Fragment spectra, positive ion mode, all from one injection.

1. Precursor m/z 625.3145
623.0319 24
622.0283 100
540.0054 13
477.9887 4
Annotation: The ion is C34H50KO8+. This ion alone may not settle the call. Some main peaks are unassigned, so the spectrum may be mixed. Elutes at 433 s.

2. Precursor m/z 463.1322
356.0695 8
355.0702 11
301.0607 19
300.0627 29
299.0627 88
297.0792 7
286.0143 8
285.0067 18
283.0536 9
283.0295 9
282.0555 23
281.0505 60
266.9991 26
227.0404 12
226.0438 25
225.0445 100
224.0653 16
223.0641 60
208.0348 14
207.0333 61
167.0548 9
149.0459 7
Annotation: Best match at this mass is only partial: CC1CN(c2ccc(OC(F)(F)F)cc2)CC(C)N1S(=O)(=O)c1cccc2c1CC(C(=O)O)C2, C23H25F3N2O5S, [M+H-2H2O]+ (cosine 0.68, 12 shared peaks). Elutes at 455 s.

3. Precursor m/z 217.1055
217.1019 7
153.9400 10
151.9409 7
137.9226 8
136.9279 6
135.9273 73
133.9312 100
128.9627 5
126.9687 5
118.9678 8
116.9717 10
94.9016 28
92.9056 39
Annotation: Reads as inorganic or metal-containing ion. Estimated probability 0.80. Elutes at 628 s.

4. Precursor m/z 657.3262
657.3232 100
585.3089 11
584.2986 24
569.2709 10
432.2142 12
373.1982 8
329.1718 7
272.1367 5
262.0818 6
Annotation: Formula candidates: C29H54O14P+ 0.21. Elutes at 383 s.

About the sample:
Mass spectrometer: maXis
Sample metadata: material: standard mix; run type: standard; method: C18 RP-UHPLC, positive, Bruker maXis Impact
Study: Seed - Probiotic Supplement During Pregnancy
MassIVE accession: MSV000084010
